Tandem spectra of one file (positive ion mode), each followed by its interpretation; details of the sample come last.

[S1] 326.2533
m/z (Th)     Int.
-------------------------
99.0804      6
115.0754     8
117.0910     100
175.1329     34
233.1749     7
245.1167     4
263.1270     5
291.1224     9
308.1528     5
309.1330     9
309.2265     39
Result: Fragments with one fitting formula: 117.0910 C6H13O2+, 115.0754 C6H11O2+, 99.0804 C6H11O+. Formula: undetermined. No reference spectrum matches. Observed at 330 s.

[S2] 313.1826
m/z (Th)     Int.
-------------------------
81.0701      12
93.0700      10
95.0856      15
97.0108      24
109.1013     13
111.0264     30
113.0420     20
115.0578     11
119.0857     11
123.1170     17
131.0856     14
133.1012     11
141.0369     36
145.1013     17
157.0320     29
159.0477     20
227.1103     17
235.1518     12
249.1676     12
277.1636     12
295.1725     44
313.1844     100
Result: Fragments with one fitting formula: 133.1012 C10H13+, 123.1170 C9H15+, 119.0857 C9H11+, 109.1013 C8H13+, 95.0856 C7H11+, 93.0700 C7H9+, 81.0701 C6H9+. Formula: undetermined. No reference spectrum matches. Observed at 270 s.

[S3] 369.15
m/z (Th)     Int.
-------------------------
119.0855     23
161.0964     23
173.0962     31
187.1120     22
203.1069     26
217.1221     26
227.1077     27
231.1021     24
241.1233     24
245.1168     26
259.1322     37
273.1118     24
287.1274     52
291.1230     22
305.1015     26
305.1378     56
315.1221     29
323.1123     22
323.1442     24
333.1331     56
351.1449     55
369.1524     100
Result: Reads as calcium adduct ion (CaC13H31NO6S+). (p = 0.67). Observed at 279 s.

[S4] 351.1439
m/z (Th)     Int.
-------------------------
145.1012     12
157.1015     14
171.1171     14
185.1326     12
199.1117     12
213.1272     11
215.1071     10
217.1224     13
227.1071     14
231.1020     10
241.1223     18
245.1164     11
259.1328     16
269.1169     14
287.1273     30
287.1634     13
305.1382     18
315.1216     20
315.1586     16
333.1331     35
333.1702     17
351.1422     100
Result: Fragments with one fitting formula: 171.1171 C13H15+, 157.1015 C12H13+, 145.1012 C11H13+. Formula: undetermined. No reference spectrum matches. Observed at 311 s.

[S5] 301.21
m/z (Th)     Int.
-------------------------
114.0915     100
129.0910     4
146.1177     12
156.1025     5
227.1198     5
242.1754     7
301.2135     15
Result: Fragments with one fitting formula: 146.1177 C7H16NO2+. Formula: undetermined. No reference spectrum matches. Observed at 301 s.

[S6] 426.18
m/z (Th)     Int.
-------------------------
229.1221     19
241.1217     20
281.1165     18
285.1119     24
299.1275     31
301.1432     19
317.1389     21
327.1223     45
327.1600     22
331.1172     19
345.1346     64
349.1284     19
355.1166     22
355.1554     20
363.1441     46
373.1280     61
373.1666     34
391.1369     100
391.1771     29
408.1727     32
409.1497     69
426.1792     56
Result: Formula: undetermined. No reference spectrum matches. Observed at 275 s.

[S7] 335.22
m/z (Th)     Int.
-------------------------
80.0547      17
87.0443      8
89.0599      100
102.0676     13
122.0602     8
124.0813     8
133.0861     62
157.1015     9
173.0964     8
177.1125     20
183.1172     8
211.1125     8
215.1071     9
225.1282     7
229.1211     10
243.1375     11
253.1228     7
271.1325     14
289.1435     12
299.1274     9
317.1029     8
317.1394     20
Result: Fragments with one fitting formula: 133.0861 C6H13O3+, 122.0602 C7H8NO+, 89.0599 C4H9O2+, 87.0443 C4H7O2+. Possible markers: 133.0861 (polyethylene glycol unit), 89.0599 (polyethylene glycol unit). Formula: undetermined. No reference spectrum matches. Observed at 287 s.

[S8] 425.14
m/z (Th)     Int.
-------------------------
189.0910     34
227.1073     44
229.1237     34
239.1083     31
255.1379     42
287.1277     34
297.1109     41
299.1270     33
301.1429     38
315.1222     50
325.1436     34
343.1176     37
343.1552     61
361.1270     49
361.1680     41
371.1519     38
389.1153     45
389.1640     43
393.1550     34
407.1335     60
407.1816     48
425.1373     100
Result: Reads as calcium adduct ion (CaC15H31NO8S+). (p = 0.57). Observed at 281 s.

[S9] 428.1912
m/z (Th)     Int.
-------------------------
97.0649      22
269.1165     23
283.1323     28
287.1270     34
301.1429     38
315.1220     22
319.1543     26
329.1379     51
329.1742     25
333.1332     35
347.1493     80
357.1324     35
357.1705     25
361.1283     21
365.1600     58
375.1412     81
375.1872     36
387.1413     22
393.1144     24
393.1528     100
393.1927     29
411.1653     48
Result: Fragments with one fitting formula: 97.0649 C6H9O+. Formula: undetermined. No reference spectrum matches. Observed at 329 s.

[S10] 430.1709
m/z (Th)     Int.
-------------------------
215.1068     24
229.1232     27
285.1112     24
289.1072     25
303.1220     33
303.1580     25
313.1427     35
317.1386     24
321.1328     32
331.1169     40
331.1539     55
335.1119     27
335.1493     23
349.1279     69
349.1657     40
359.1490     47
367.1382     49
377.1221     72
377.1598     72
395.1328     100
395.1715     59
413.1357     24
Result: Formula: undetermined. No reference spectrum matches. Observed at 291 s.

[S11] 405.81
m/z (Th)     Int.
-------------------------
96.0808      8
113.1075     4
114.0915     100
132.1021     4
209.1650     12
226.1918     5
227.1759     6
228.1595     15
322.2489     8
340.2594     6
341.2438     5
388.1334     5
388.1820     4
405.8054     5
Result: Fragments with one fitting formula: 114.0915 C6H12NO+, 96.0808 C6H10N+. Formula: undetermined. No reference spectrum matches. Observed at 298 s.

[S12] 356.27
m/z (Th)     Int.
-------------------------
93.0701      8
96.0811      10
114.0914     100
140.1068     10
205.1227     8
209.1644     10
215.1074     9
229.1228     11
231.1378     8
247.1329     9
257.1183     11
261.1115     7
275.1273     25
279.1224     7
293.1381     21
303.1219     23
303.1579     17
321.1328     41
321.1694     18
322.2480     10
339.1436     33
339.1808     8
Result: Fragments with one fitting formula: 140.1068 C8H14NO+, 114.0914 C6H12NO+, 96.0811 C6H10N+, 93.0701 C7H9+. Formula: undetermined. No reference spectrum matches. Observed at 321 s.

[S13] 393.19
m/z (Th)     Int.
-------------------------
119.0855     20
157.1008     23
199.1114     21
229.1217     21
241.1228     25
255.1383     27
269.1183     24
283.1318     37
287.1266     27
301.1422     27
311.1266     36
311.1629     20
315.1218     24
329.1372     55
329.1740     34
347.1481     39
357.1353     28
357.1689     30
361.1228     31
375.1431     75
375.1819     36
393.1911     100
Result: Fragments with one fitting formula: 157.1008 C12H13+, 119.0855 C9H11+. Formula: undetermined. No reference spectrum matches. Observed at 323 s.

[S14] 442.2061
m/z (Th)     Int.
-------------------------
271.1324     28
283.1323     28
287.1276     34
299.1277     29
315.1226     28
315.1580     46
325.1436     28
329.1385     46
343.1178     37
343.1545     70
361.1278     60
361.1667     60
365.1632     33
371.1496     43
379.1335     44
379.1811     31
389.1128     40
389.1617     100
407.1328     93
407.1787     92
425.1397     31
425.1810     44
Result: Formula: undetermined. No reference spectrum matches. Observed at 307 s.

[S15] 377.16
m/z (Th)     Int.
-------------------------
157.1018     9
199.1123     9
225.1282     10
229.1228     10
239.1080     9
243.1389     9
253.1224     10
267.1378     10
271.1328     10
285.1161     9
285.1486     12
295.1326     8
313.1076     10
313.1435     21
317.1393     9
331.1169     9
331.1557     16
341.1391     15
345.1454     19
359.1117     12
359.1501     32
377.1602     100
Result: Fragments with one fitting formula: 157.1018 C12H13+. Formula: undetermined. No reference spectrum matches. Observed at 288 s.

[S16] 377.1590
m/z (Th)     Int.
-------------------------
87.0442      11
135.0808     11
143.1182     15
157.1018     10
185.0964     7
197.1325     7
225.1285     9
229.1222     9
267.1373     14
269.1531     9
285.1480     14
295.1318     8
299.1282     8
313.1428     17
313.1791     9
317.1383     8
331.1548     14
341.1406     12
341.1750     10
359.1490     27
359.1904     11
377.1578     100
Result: Fragments with one fitting formula: 157.1018 C12H13+, 143.1182 C7H15N2O+, 135.0808 C9H11O+, 87.0442 C4H7O2+. Formula: undetermined. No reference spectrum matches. Observed at 335 s.

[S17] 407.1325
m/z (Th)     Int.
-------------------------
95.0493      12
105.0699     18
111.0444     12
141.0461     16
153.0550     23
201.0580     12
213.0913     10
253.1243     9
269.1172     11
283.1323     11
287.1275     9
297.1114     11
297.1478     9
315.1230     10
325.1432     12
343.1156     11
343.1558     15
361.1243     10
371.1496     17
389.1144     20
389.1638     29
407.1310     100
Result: Reads as calcium adduct ion (CaC18H27N2O4S+). (p = 0.67). Observed at 277 s.

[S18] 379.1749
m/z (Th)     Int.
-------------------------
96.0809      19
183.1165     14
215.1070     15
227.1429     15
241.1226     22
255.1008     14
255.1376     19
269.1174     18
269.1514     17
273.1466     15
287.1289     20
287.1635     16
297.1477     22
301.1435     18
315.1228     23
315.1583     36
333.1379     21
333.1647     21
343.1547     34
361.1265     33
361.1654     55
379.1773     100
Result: Fragments with one fitting formula: 96.0809 C6H10N+. Formula: undetermined. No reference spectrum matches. Observed at 328 s.

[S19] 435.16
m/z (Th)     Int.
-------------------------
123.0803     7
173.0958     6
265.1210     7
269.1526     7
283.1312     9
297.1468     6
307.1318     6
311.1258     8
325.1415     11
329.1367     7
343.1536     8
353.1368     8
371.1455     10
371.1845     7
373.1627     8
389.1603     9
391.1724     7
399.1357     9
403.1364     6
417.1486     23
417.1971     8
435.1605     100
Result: Fragments with one fitting formula: 123.0803 C8H11O+. Formula: undetermined. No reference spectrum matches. Observed at 319 s.

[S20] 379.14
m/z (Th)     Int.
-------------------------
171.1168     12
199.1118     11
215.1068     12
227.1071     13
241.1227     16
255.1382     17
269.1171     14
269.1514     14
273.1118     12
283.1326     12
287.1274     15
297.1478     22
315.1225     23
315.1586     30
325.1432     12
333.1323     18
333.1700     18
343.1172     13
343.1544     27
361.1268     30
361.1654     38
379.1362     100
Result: Fragments with one fitting formula: 171.1168 C13H15+. Formula: undetermined. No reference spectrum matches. Observed at 316 s.

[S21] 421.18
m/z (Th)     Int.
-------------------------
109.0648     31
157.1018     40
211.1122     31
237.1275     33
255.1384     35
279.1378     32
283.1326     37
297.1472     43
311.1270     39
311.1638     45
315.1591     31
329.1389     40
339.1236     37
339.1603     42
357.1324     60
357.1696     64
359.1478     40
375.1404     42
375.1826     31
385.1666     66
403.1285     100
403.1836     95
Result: Fragments with one fitting formula: 157.1018 C12H13+, 109.0648 C7H9O+. Formula: undetermined. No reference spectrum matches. Observed at 312 s.

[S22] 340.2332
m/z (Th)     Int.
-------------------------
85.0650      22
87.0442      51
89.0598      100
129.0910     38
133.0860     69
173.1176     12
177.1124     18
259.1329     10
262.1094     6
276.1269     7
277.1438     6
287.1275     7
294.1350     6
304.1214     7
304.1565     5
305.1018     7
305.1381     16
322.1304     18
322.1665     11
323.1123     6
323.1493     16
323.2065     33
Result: Fragments with one fitting formula: 133.0860 C6H13O3+, 129.0910 C7H13O2+, 89.0598 C4H9O2+, 87.0442 C4H7O2+, 85.0650 C5H9O+. Possible markers: 133.0860 (polyethylene glycol unit), 89.0598 (polyethylene glycol unit). Formula: undetermined. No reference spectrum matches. Observed at 291 s.

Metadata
Source given for the study: environmental samples
Mass spectrometer: Q Exactive
This injection: extract: PPL solid phase extraction; material: coral reef seawater dissolved organic matter; setting: coral reef
Dataset: Coral Reef DOM - HRAMP
Tags: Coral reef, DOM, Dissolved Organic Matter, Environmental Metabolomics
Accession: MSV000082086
